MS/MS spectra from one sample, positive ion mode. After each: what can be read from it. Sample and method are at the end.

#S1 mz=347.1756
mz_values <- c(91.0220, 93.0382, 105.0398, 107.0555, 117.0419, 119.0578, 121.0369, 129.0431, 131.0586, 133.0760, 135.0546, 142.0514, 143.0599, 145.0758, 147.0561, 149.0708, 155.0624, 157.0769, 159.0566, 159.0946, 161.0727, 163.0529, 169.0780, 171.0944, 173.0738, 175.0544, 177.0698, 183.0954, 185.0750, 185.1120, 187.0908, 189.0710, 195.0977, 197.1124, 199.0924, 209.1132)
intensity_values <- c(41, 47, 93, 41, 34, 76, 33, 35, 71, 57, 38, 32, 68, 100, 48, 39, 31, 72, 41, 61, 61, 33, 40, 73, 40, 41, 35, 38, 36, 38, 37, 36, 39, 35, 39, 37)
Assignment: Ion formula probably C22H23N2O2+. This ion alone may not settle the call. Some main peaks are unassigned, so the spectrum may be mixed. tR 2.7 min.

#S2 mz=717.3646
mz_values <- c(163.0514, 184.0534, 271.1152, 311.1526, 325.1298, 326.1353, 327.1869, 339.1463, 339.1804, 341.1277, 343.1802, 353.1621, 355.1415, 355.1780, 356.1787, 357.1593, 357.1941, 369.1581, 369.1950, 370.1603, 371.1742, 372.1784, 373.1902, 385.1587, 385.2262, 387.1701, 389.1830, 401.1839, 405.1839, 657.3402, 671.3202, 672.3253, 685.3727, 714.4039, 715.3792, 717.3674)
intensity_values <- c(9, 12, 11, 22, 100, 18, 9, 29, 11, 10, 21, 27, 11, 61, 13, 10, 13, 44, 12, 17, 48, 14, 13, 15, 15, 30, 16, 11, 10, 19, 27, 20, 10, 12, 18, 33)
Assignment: Neutral losses: C2H6O to 671.3202, C2H4O2 to 657.3402. Formula: undetermined. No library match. tR 6.2 min.

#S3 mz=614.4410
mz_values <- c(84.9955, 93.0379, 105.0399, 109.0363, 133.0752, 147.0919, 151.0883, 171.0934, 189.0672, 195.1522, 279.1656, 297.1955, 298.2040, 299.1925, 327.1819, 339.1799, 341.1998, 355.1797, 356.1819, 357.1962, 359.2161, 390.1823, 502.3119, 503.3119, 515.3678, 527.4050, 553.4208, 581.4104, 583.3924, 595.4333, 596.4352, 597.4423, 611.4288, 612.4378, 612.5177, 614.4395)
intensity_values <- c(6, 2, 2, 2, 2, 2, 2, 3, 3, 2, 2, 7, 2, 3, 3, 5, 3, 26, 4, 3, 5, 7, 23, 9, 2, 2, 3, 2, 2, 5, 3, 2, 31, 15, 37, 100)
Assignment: Formula: undetermined. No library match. tR 9.6 min.

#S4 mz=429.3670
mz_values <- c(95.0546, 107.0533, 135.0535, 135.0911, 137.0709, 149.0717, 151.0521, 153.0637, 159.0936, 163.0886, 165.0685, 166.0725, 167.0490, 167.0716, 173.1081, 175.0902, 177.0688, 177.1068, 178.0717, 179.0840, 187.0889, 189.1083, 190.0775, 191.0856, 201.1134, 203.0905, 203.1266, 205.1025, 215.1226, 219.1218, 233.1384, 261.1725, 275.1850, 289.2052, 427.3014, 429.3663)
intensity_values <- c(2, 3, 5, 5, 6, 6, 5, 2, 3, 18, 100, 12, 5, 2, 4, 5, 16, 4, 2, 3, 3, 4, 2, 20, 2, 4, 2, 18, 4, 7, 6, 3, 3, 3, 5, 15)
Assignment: Fragments with one fitting formula: 137.0709 C7H9N2O+, 135.0911 C8H11N2+. Formula: undetermined. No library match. tR 9.9 min.

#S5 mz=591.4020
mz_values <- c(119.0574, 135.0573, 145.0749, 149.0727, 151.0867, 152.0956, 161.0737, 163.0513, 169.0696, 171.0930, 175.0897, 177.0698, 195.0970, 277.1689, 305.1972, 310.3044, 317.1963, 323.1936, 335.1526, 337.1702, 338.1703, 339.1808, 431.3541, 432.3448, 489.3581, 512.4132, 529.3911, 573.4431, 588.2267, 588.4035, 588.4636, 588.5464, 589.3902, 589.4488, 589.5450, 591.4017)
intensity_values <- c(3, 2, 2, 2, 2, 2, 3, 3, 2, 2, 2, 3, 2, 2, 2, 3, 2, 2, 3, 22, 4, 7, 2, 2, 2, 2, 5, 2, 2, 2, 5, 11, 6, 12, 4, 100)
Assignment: Fragments with one fitting formula: 151.0867 C8H11N2O+. Formula: undetermined. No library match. tR 9.9 min.

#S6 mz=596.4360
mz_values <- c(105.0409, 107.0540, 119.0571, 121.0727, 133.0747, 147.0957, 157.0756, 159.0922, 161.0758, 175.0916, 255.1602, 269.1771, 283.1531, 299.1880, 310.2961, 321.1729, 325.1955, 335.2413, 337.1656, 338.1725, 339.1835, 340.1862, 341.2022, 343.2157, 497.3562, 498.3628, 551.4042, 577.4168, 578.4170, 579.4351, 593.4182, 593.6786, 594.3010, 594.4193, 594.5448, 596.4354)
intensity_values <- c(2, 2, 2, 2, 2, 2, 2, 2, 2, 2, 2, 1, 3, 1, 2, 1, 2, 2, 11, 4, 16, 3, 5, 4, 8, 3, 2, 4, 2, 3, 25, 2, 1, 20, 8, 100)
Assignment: Formula: undetermined. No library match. tR 10.1 min.

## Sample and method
Organism: Sarcophyton glaucum
Mass spectrometer: maXis
Preparation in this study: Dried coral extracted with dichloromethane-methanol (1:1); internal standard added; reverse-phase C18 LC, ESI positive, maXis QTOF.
Sample metadata: material: soft coral tissue, dried; extract: dichloromethane-methanol (1:1); latitude and longitude as deposited: 7.54 N, 134.47 E; genotype: clade D; method: C18 reverse phase, ESI positive, maXis
Title: Sarcophyton coral samples from Palau
Accession: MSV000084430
